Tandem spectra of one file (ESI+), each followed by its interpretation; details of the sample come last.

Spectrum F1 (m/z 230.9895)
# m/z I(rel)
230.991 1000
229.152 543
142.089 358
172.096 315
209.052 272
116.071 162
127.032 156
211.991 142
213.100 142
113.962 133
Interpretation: No formula scored well. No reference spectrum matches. RT 0.3 min.

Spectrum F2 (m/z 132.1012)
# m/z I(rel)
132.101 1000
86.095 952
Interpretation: Ion C6H14NO2+, likely [M+H]+ of C6H13NO2; structure open. Likely class: Carboxylic acids and derivatives. This scan alone may not settle the call. RT 0.3 min.
Structure candidates for C6H13NO2 [M+H]+, most likely first: 23% Leucine, CC(C)CC(N)C(=O)O; 77% not listed
Assigned peaks: 132.101: C6H14NO2+ (precursor); 86.095: C5H12N+ (loss of CH2O2)

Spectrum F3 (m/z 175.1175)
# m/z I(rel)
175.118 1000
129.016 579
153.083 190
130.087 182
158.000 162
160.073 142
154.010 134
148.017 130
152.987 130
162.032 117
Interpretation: Best ion formula, uncertain: C6H15N4O2+. This scan alone may not settle the call. RT 0.4 min.

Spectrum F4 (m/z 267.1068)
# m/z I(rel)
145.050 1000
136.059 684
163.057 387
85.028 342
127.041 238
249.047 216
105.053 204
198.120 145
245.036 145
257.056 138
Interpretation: The ion is C10H19O8+. This scan alone may not settle the call. Much of the strong signal is not assigned to this ion. RT 0.4 min.

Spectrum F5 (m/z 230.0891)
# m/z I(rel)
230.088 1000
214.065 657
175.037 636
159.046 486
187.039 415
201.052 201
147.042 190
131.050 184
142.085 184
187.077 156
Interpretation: The ion is C14H13O3+. What was isolated is the M+1 isotope of that ion. RT 0.4 min.

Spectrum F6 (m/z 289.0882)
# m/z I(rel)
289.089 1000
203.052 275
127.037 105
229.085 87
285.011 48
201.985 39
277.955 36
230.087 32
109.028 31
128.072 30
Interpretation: Ion C10H18NaO8+, likely [M+Na]+ of C10H18O8; structure open. This scan alone may not settle the call. RT 0.4 min.
Structure candidates for C10H18O8 [M+Na]+, most likely first: 45% CC(C)(OC1OC(CO)C(O)C(O)C1O)C(=O)O; 55% not listed
Assigned peaks: 289.089: C10H18NaO8+ (precursor); 203.052: C6H12NaO6+ (loss of C4H6O2); 127.037: C4H8NaO3+ (loss of C6H10O5); 109.028: C6H5O2+ (loss of C4H13NaO6)

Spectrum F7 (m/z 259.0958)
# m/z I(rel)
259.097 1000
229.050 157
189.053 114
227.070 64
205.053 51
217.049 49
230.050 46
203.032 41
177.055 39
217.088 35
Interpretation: Best ion formula, uncertain: C15H15O4+. RT 0.4 min.

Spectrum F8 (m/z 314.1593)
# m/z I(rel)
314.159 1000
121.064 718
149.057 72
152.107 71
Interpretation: The ion is C15H24NO6+. This scan alone may not settle the call. RT 0.4 min.
Assigned peaks: 314.159: C15H24NO6+ (precursor); 152.107: C9H14NO+ (loss of C6H10O5); 121.064: C8H9O+ (loss of C7H15NO5)

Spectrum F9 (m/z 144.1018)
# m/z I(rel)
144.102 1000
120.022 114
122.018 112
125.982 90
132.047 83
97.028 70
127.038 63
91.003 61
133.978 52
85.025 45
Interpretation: Best ion formula, uncertain: C7H14NO2+. RT 0.4 min.

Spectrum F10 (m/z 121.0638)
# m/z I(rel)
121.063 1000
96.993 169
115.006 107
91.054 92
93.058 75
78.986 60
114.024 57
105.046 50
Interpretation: The ion is C8H9O+. This scan alone may not settle the call. RT 0.5 min.

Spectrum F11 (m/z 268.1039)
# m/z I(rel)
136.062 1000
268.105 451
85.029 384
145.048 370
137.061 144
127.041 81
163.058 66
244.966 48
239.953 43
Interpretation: [M+H]+ of C10H13N5O4; a weak lead is Adenosine, Nc1ncnc2c1ncn2C1OC(CO)C(O)C1O or something close to it. RT 0.5 min.
Structure candidates for C10H13N5O4 [M+H]+, most likely first: 50% Adenosine, Nc1ncnc2c1ncn2C1OC(CO)C(O)C1O; 50% not listed
Assigned peaks: 268.105: C10H14N5O4+ (precursor); 145.048: C6H9O4+ (loss of C4H5N5); 85.029: C4H5O2+ (loss of C6H9N5O2)

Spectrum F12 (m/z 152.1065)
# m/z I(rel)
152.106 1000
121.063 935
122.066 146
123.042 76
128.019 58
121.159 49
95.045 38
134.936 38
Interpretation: The ion is C9H14NO+. This scan alone may not settle the call. RT 0.5 min.

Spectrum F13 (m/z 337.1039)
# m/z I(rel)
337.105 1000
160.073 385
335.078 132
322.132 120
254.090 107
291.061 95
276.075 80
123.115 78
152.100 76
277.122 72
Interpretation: Best ion formula, uncertain: C18H18NaO5+. Another ion of the same compound would help confirm this. RT 0.5 min.

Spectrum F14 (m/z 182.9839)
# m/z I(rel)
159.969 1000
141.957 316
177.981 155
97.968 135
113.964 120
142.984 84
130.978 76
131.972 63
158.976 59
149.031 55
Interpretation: Reads as inorganic or metal-containing ion. RT 0.6 min.

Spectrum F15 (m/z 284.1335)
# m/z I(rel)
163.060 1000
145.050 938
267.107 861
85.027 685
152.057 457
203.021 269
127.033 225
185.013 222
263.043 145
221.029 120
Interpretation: Best ion formula, uncertain: C10H22NO8+. This scan alone may not settle the call. RT 0.6 min.
Assigned peaks: 267.107: C10H19O8+ (loss of NH3); 163.060: C6H11O5+ (loss of C4H11NO3); 145.050: C6H9O4+ (loss of C4H13NO4); 85.027: C4H5O2+ (loss of C6H17NO6)

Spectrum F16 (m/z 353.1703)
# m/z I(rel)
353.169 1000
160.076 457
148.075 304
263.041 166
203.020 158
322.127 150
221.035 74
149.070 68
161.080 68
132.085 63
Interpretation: Best ion formula, uncertain: C17H25N2O6+. RT 0.6 min.
Structure candidates for C17H24N2O6 [M+H]+, most likely first: 29% CNCCc1c[nH]c2ccc(OC3OC(CO)C(O)C(O)C3O)cc12; 6% COC1OC(CO)C(O)C(NCCc2c[nH]c3ccc(O)cc23)C1O; 65% not listed
Assigned peaks: 353.169: C17H25N2O6+ (precursor); 322.127: C16H20NO6+ (loss of CH5N); 160.076: C10H10NO+ (loss of C7H15NO5); 149.070: C8H9N2O+; 148.075: C9H10NO+

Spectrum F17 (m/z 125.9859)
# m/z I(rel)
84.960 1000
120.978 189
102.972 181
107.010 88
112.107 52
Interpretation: Reads as calcium adduct ion (CaC3H4NO2+). RT 0.6 min.

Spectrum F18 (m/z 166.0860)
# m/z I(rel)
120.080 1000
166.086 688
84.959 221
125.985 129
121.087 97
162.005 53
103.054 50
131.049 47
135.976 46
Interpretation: Best structure, with high confidence: Phenylalanine, NC(Cc1ccccc1)C(=O)O (C9H11NO2, [M+H]+). Likely class: Carboxylic acids and derivatives. This scan alone may not settle the call. RT 0.7 min.
Structure candidates for C9H11NO2 [M+H]+, most likely first: 91% Phenylalanine, NC(Cc1ccccc1)C(=O)O; 9% not listed
Assigned peaks: 166.086: C9H12NO2+ (precursor); 131.049: C9H7O+ (loss of H2O + NH3); 120.080: C8H10N+ phenylalanine immonium; 103.054: C8H7+ (loss of CH5NO2)

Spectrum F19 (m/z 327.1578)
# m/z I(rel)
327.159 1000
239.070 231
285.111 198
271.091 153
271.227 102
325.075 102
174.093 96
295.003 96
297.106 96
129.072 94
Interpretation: Best ion formula, uncertain: C20H23O4+. This scan alone may not settle the call. RT 0.7 min.

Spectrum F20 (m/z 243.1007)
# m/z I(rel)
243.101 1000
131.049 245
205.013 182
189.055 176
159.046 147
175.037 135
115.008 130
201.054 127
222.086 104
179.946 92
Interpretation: Best ion formula, uncertain: C15H15O3+. RT 0.8 min.

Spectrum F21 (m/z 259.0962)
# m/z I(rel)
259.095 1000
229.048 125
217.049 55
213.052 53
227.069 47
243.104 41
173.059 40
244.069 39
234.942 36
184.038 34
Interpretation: The ion is C15H15O4+. RT 0.9 min.

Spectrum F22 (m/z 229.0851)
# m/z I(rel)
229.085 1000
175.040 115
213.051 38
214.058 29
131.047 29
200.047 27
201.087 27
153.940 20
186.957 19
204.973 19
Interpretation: Best ion formula, uncertain: C14H13O3+. RT 1.0 min.

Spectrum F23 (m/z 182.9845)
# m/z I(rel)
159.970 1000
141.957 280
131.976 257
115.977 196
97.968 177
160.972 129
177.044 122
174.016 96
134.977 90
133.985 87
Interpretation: Reads as inorganic or metal-containing ion. RT 1.0 min.

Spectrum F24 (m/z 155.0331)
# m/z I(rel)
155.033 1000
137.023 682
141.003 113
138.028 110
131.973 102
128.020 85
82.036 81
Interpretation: Ion C7H7O4+, likely [M+H]+ of C7H6O4; structure open. This scan alone may not settle the call. RT 1.1 min.
Structure candidates for C7H6O4 [M+H]+, most likely first: 18% 2,6-Dihydroxybenzoic acid, O=C(O)c1c(O)cccc1O; 6% 2,5-dihydroxybenzoic acid, O=C(O)c1cc(O)ccc1O; 5% 2,3-Dihydroxybenzoic acid, O=C(O)c1cccc(O)c1O; 5% 2,4-Dihydroxybenzoic acid, O=C(O)c1ccc(O)cc1O; 66% not listed
Assigned peaks: 155.033: C7H7O4+ (precursor); 137.023: C7H5O3+ (loss of H2O)

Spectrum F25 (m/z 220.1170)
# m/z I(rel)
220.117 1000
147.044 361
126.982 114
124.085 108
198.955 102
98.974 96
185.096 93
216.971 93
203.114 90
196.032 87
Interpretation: The ion is C9H18NO5+. This scan alone may not settle the call. RT 1.1 min.

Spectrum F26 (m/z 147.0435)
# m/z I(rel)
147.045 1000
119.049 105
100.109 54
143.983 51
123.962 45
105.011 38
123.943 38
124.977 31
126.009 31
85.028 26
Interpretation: Best ion formula, uncertain: C9H7O2+. May be an in-source fragment. RT 1.1 min.

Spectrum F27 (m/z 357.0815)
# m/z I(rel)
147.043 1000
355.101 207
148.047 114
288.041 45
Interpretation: Best ion formula, uncertain: C15H17O10+. Another ion of the same compound would help confirm this. RT 1.1 min.
Assigned peaks: 147.043: C9H7O2+

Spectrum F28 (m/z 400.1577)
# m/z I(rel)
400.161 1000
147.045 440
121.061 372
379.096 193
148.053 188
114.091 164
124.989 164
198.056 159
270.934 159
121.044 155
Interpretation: The ion is C18H26NO9+. This scan alone may not settle the call. RT 1.2 min.

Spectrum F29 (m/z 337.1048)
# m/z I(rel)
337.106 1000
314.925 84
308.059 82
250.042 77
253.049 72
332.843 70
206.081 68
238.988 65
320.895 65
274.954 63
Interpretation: Best ion formula, uncertain: C18H18NaO5+. This scan alone may not settle the call. RT 1.2 min.

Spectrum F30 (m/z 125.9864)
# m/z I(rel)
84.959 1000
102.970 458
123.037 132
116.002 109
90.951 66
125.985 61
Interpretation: Reads as calcium adduct ion (CaC3H4NO2+). RT 1.2 min.

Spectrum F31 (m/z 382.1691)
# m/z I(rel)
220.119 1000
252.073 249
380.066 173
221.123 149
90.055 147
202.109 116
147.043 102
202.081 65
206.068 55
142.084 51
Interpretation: [M+H]+ of C16H23N5O6; a weak lead is Zeatin-o-glucoside, CC(=CCNc1ncnc2nc[nH]c12)COC1OC(CO)C(O)C(O)C1O or something close to it. This scan alone may not settle the call. RT 1.2 min.
Structure candidates for C16H23N5O6 [M+H]+, most likely first: 56% Zeatin-o-glucoside, CC(=CCNc1ncnc2nc[nH]c12)COC1OC(CO)C(O)C(O)C1O; 4% zeatin-7-N-glucoside, CC(=CCNc1ncnc2ncn(C3OC(CO)C(O)C(O)C3O)c12)CO; 40% not listed
Assigned peaks: 252.073: C9H10N5O4+ (loss of C7H14O2); 220.119: C10H14N5O+ (loss of C6H10O5); 202.109: C10H12N5+ (loss of C6H12O6); 202.081: C7H12N3O4+ (loss of C9H12N2O2); 147.043: C9H7O2+; 90.055: C3H8NO2+

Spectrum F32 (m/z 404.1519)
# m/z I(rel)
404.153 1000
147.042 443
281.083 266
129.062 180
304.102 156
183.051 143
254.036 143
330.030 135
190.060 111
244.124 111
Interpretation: Best ion formula, uncertain: C16H23N5NaO6+. Another ion of the same compound would help confirm this. RT 1.3 min.
Assigned peaks: 404.153: C16H23N5NaO6+ (precursor); 281.083: C9H14N4NaO5+ (loss of C7H9NO); 254.036: C7H9N3NaO6+ (loss of C9H14N2); 147.042: C7H8NaO2+; 129.062: C3H10N2NaO2+

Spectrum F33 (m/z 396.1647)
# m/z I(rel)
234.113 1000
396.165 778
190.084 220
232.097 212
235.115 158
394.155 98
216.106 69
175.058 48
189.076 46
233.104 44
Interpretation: Best ion formula, uncertain: C19H26NO8+. RT 1.3 min.
Assigned peaks: 396.165: C19H26NO8+ (precursor); 234.113: C13H16NO3+ (loss of C6H10O5); 232.097: C13H14NO3+ (loss of C6H12O5); 190.084: C11H12NO2+; 189.076: C8H13O5+

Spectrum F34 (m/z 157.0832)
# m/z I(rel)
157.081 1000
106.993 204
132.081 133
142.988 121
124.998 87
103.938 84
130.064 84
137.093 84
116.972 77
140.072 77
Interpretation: The ion is C6H14NaO3+. Another ion of the same compound would help confirm this. RT 1.3 min.

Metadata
Organism or sample type: Citrus sinensis
MS platform: maXis 4G
Preparation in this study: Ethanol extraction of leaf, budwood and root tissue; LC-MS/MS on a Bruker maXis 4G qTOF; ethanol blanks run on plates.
Run details: strain: Ruby Red scion; genotype: rootstock 897 (Cleo x Flying Dragon Trifoliate); disease rating: 4.5; material: Roots; extract: ethanol; health: Sick; setting: orchard grove
Data set: UCR citrus survivor study orchard samples 2016 2017
